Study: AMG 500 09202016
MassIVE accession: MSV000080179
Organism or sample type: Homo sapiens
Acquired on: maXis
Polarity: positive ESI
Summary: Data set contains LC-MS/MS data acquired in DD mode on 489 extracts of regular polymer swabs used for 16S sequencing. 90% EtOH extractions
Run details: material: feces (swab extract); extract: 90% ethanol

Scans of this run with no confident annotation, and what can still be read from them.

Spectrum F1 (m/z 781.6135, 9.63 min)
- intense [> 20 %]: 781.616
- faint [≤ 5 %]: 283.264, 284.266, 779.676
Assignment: Ion formula probably C44H86NaO9+. A better scan would help confirm this.

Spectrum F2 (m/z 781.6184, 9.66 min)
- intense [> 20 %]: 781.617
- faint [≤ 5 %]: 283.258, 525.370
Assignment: Ion formula probably C44H86NaO9+. A better scan would help confirm this.

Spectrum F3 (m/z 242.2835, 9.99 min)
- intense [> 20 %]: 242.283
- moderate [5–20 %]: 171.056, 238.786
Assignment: Ion formula probably C16H36N+. A better scan would help confirm this.

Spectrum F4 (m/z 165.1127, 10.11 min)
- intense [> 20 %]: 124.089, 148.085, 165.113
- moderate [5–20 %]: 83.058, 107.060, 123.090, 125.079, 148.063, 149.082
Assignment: Ion formula C8H13N4+; adduct and structure open. A better scan would help confirm this.

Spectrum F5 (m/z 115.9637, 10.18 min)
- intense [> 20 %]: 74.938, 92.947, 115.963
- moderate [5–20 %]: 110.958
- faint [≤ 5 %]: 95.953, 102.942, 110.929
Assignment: Likely inorganic or metal-containing ion. (p = 0.80)

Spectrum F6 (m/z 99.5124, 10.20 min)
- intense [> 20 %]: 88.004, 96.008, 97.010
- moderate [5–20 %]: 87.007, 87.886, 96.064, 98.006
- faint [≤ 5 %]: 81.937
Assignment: No formula scored well. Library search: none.

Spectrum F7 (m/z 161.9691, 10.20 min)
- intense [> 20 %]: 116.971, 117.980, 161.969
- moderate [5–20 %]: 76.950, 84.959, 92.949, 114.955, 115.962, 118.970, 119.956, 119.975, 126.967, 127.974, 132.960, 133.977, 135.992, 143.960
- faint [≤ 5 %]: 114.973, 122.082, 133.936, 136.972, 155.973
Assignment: Likely inorganic or metal-containing ion. (p = 0.80)

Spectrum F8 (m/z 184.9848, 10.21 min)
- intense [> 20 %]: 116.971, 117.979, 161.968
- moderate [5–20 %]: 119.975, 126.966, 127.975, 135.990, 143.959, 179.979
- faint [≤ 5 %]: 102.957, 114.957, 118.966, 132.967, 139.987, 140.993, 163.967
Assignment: Likely inorganic or metal-containing ion. (p = 0.80)

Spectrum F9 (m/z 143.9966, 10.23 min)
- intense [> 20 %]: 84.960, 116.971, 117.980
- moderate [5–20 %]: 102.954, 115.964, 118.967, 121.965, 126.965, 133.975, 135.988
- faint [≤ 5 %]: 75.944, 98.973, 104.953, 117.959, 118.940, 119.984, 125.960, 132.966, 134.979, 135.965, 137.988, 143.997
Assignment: Likely inorganic or metal-containing ion. (p = 0.80)

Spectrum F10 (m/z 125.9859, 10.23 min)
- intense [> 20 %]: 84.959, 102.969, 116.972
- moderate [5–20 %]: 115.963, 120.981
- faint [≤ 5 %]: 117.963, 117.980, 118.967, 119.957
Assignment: Likely inorganic or metal-containing ion. (p = 0.80)

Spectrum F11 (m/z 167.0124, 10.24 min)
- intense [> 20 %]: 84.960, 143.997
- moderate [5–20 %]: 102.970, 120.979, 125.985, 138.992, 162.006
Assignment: Likely inorganic or metal-containing ion. (p = 0.80)

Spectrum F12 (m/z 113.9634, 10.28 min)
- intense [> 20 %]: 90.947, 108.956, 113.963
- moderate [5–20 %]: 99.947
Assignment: Reads as iron adduct ion (FeC2H4NO+). A better scan would help confirm this. (p = 0.94)

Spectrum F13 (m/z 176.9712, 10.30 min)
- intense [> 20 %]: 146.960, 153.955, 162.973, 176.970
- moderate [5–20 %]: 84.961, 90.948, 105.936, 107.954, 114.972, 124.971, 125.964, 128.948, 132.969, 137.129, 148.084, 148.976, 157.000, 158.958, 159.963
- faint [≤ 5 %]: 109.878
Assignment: CH7O6P2+; most likely CH6O6P2 as [M+H]+. No structure assigned.

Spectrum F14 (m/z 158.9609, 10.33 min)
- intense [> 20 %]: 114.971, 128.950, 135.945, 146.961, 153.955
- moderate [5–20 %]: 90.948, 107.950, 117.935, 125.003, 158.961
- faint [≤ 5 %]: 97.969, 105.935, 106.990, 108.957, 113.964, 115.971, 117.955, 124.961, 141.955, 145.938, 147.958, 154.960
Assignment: Likely inorganic or metal-containing ion. (p = 0.80)

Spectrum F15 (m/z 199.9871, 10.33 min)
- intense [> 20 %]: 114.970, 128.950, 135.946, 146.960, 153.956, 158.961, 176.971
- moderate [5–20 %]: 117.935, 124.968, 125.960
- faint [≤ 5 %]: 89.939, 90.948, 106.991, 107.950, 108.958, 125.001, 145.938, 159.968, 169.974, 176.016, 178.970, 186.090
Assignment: Likely inorganic or metal-containing ion. (p = 0.80)
